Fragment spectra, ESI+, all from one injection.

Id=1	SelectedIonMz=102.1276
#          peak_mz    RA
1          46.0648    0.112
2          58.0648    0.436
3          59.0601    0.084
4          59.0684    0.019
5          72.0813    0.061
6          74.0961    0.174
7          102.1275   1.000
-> [M+H]+ of C6H15N, probably Triethylamine, CCN(CC)CC. Likely class: Organonitrogen compounds. Elutes at 907 s.
Chance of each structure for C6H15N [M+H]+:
Triethylamine, CCN(CC)CC 0.82
other 0.18
Annotated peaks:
102.1275 = precursor
74.0961 = C4H12N+ (loss of C2H4)
72.0813 = C4H10N+ (loss of C2H6)
58.0648 = C3H8N+ (loss of C3H8)
46.0648 = C2H8N+ (loss of C4H8)

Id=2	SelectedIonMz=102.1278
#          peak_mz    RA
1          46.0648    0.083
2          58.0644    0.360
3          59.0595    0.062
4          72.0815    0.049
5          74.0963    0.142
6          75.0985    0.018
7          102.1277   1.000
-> [M+H]+ of C6H15N, probably Triethylamine, CCN(CC)CC. Likely class: Organonitrogen compounds. Elutes at 908 s.
Chance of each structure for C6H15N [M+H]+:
Triethylamine, CCN(CC)CC 0.82
other 0.18
Annotated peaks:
102.1277 = precursor
74.0963 = C4H12N+ (loss of C2H4)
72.0815 = C4H10N+ (loss of C2H6)
58.0644 = C3H8N+ (loss of C3H8)
46.0648 = C2H8N+ (loss of C4H8)

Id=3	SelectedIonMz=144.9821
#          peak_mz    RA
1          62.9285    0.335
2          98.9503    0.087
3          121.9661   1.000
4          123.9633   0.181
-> Likely inorganic or metal-containing ion. Elutes at 909 s.

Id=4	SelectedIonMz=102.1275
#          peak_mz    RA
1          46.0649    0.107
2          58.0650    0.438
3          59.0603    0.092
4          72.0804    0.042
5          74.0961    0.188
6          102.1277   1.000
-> [M+H]+ of C6H15N, probably Triethylamine, CCN(CC)CC. Likely class: Organonitrogen compounds. Elutes at 909 s.
Chance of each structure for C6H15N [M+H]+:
Triethylamine, CCN(CC)CC 0.82
other 0.18
Annotated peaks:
102.1277 = precursor
74.0961 = C4H12N+ (loss of C2H4)
72.0804 = C4H10N+ (loss of C2H6)
58.0650 = C3H8N+ (loss of C3H8)
46.0649 = C2H8N+ (loss of C4H8)

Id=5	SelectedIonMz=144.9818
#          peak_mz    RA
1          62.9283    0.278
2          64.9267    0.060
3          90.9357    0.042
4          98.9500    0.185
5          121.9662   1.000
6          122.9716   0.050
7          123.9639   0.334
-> Likely inorganic or metal-containing ion. Elutes at 910 s.

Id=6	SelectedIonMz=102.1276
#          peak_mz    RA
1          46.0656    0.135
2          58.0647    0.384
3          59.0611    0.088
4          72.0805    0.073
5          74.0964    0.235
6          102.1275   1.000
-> [M+H]+ of C6H15N, probably Triethylamine, CCN(CC)CC. Likely class: Organonitrogen compounds. Elutes at 910 s.
Chance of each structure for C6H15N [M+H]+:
Triethylamine, CCN(CC)CC 0.82
other 0.18
Annotated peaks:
102.1275 = precursor
74.0964 = C4H12N+ (loss of C2H4)
72.0805 = C4H10N+ (loss of C2H6)
58.0647 = C3H8N+ (loss of C3H8)
46.0656 = C2H8N+ (loss of C4H8)

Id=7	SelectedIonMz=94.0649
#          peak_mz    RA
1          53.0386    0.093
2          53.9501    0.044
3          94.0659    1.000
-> The ion is C6H8N+. A better scan would help confirm this. Elutes at 912 s.
Annotated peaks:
94.0659 = precursor
53.0386 = C4H5+ (loss of C2H3N)

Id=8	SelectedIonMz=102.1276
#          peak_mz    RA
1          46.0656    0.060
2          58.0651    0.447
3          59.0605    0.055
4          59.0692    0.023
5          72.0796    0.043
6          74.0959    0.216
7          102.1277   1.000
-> [M+H]+ of C6H15N, probably Triethylamine, CCN(CC)CC. Likely class: Organonitrogen compounds. Elutes at 912 s.
Chance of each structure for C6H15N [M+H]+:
Triethylamine, CCN(CC)CC 0.82
other 0.18
Annotated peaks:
102.1277 = precursor
74.0959 = C4H12N+ (loss of C2H4)
58.0651 = C3H8N+ (loss of C3H8)
46.0656 = C2H8N+ (loss of C4H8)

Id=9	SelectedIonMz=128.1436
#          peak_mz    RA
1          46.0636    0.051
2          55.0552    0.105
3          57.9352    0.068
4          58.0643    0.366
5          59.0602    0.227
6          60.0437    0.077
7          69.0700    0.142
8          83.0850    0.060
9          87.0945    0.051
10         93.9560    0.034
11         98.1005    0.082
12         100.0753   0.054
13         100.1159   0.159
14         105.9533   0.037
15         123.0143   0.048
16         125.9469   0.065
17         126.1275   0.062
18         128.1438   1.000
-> The ion is C8H18N+. A better scan would help confirm this. Elutes at 912 s.

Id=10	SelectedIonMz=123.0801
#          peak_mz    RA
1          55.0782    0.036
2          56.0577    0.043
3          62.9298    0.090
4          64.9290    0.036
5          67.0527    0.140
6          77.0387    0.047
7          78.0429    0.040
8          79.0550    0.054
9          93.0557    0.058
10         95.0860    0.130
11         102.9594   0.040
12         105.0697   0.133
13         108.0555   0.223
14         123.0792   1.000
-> Likely formula C8H10O ([M+H]+, ion C8H11O+). Elutes at 914 s.

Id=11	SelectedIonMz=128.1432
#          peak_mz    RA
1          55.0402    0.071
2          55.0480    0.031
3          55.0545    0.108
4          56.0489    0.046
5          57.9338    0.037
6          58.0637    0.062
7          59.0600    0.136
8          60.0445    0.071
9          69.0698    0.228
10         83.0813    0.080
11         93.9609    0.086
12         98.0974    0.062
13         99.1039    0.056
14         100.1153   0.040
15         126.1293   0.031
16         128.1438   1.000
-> Likely formula C8H17N ([M+H]+, ion C8H18N+). Elutes at 915 s.

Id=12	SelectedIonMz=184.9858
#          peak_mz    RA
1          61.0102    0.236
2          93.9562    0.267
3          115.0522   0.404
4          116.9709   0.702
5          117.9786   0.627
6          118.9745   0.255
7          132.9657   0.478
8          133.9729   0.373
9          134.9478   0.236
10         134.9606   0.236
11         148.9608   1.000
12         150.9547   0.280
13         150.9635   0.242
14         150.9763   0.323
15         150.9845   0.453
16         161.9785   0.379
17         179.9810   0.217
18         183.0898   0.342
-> Likely inorganic or metal-containing ion. Elutes at 917 s.

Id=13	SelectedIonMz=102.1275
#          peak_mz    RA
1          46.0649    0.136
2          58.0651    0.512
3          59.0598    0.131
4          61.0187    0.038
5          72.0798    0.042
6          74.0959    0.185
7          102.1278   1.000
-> [M+H]+ of C6H15N, probably Triethylamine, CCN(CC)CC. Likely class: Organonitrogen compounds. Elutes at 917 s.
Chance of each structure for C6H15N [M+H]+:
Triethylamine, CCN(CC)CC 0.82
other 0.18
Annotated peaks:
102.1278 = precursor
74.0959 = C4H12N+ (loss of C2H4)
72.0798 = C4H10N+ (loss of C2H6)
58.0651 = C3H8N+ (loss of C3H8)
46.0649 = C2H8N+ (loss of C4H8)

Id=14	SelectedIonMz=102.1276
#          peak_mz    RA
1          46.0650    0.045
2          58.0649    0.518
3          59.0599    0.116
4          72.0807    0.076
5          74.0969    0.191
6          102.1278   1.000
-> [M+H]+ of C6H15N, probably Triethylamine, CCN(CC)CC. Likely class: Organonitrogen compounds. Elutes at 918 s.
Chance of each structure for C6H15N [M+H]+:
Triethylamine, CCN(CC)CC 0.82
other 0.18
Annotated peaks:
102.1278 = precursor
74.0969 = C4H12N+ (loss of C2H4)
72.0807 = C4H10N+ (loss of C2H6)
58.0649 = C3H8N+ (loss of C3H8)
46.0650 = C2H8N+ (loss of C4H8)

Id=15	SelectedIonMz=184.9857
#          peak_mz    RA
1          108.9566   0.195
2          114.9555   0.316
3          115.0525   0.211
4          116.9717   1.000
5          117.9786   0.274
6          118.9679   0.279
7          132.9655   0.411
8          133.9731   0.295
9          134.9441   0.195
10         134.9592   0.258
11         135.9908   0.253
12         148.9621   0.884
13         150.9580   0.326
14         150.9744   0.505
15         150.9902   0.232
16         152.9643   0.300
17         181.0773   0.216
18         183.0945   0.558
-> Likely inorganic or metal-containing ion. Elutes at 918 s.

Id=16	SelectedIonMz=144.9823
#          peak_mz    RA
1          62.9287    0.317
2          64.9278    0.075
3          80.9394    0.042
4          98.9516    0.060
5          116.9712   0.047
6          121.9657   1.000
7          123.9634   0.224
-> Likely inorganic or metal-containing ion. Elutes at 918 s.

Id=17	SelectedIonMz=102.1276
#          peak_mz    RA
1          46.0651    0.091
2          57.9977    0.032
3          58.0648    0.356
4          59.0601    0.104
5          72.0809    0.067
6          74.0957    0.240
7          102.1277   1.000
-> [M+H]+ of C6H15N, probably Triethylamine, CCN(CC)CC. Likely class: Organonitrogen compounds. Elutes at 919 s.
Chance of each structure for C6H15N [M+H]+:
Triethylamine, CCN(CC)CC 0.82
other 0.18
Annotated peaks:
102.1277 = precursor
74.0957 = C4H12N+ (loss of C2H4)
72.0809 = C4H10N+ (loss of C2H6)
58.0648 = C3H8N+ (loss of C3H8)
46.0651 = C2H8N+ (loss of C4H8)

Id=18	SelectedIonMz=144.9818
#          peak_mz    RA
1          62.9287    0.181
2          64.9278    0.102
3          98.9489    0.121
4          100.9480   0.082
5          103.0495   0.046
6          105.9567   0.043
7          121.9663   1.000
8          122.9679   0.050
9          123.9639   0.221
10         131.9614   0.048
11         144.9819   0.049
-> Likely inorganic or metal-containing ion. Elutes at 919 s.

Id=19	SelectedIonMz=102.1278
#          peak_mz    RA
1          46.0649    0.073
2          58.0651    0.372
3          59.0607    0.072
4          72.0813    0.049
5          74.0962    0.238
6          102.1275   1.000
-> [M+H]+ of C6H15N, probably Triethylamine, CCN(CC)CC. Likely class: Organonitrogen compounds. Elutes at 920 s.
Chance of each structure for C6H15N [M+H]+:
Triethylamine, CCN(CC)CC 0.82
other 0.18
Annotated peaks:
102.1275 = precursor
74.0962 = C4H12N+ (loss of C2H4)
72.0813 = C4H10N+ (loss of C2H6)
58.0651 = C3H8N+ (loss of C3H8)
46.0649 = C2H8N+ (loss of C4H8)

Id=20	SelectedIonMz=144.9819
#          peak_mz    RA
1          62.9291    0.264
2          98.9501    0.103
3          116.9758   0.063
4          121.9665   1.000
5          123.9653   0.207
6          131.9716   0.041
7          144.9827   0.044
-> Likely inorganic or metal-containing ion. Elutes at 920 s.

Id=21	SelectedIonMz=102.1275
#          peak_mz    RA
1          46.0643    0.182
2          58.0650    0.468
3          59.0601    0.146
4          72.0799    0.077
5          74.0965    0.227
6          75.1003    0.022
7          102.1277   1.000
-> [M+H]+ of C6H15N, probably Triethylamine, CCN(CC)CC. Likely class: Organonitrogen compounds. Elutes at 921 s.
Chance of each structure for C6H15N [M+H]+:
Triethylamine, CCN(CC)CC 0.82
other 0.18
Annotated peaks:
102.1277 = precursor
74.0965 = C4H12N+ (loss of C2H4)
72.0799 = C4H10N+ (loss of C2H6)
58.0650 = C3H8N+ (loss of C3H8)
46.0643 = C2H8N+ (loss of C4H8)

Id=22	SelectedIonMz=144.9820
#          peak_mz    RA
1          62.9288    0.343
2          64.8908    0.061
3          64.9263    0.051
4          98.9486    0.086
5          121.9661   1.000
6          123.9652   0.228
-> Likely inorganic or metal-containing ion. Elutes at 921 s.

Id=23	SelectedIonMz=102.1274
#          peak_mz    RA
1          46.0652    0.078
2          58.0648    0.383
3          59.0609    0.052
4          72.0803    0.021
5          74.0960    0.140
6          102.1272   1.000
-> [M+H]+ of C6H15N, probably Triethylamine, CCN(CC)CC. Likely class: Organonitrogen compounds. Elutes at 922 s.
Chance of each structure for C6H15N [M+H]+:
Triethylamine, CCN(CC)CC 0.82
other 0.18
Annotated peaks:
102.1272 = precursor
74.0960 = C4H12N+ (loss of C2H4)
72.0803 = C4H10N+ (loss of C2H6)
58.0648 = C3H8N+ (loss of C3H8)
46.0652 = C2H8N+ (loss of C4H8)

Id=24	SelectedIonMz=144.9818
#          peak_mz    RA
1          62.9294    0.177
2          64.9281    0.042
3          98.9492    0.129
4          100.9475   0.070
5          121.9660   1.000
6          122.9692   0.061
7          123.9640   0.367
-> Likely inorganic or metal-containing ion. Elutes at 922 s.

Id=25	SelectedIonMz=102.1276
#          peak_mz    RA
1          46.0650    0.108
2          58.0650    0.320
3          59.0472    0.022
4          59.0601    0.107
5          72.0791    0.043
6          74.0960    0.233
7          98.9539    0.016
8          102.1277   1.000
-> [M+H]+ of C6H15N, probably Triethylamine, CCN(CC)CC. Likely class: Organonitrogen compounds. Elutes at 923 s.
Chance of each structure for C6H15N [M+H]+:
Triethylamine, CCN(CC)CC 0.82
other 0.18
Annotated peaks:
102.1277 = precursor
74.0960 = C4H12N+ (loss of C2H4)
58.0650 = C3H8N+ (loss of C3H8)
46.0650 = C2H8N+ (loss of C4H8)

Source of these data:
Organism: Dictyotales
MS platform: UHPLC-ESI-MS qTof
Preparation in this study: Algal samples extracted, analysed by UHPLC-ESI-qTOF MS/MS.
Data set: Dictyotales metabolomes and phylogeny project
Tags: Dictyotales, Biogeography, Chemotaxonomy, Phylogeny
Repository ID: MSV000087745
